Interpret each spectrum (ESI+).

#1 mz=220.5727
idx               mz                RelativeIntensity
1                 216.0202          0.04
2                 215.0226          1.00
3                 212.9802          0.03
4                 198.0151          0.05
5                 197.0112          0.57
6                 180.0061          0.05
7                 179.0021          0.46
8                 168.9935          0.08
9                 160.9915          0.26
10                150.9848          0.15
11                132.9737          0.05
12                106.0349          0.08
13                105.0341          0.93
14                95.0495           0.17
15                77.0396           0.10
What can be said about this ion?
No formula scored well. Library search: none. RT 406 s.

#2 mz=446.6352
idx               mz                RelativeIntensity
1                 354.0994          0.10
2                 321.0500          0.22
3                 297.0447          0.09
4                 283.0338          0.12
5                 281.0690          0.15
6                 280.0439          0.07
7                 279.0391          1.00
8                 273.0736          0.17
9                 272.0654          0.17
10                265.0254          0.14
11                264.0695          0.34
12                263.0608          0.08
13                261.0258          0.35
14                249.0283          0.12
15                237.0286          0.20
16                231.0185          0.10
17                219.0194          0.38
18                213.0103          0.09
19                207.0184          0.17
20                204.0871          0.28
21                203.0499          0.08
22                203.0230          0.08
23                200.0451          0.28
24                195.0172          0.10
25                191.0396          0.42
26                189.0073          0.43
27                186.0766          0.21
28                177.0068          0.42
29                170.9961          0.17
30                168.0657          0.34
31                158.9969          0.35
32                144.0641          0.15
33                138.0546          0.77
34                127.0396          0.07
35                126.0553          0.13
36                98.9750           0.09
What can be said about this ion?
Low-mass fragments fit 127.0396 C6H7O3+, 126.0553 C6H8NO2+. No formula scored well. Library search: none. RT 14 s.

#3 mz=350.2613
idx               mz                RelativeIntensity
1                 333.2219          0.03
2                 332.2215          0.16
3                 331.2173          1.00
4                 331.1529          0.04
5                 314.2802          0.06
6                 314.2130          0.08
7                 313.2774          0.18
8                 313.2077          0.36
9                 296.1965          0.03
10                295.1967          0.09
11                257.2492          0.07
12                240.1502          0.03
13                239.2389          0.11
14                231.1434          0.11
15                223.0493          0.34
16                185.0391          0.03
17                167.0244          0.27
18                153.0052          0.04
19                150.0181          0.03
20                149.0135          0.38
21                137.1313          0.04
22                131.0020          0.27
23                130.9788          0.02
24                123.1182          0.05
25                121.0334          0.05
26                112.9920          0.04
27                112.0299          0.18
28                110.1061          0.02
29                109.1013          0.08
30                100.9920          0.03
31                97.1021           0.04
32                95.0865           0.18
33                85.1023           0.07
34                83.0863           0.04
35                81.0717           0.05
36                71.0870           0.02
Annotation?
Low-mass fragments fit 109.1013 C8H13+, 95.0865 C7H11+. No formula scored well. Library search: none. RT 478 s.

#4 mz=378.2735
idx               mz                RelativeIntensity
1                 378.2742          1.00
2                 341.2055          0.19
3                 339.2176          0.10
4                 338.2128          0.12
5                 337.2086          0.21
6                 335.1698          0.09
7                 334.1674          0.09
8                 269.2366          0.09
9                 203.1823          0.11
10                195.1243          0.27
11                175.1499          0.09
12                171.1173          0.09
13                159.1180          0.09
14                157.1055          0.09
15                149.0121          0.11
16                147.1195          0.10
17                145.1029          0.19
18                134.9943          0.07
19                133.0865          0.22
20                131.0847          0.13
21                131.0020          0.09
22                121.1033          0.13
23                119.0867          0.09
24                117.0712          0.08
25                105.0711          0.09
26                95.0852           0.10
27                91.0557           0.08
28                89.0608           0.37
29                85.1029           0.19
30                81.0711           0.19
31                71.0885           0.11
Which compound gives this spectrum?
Low-mass fragments fit 171.1173 C13H15+, 133.0865 C6H13O3+, 131.0847 C10H11+, 95.0852 C7H11+. No formula scored well. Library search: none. RT 460 s.

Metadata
Source: Homo sapiens
Instrument: maXis
Study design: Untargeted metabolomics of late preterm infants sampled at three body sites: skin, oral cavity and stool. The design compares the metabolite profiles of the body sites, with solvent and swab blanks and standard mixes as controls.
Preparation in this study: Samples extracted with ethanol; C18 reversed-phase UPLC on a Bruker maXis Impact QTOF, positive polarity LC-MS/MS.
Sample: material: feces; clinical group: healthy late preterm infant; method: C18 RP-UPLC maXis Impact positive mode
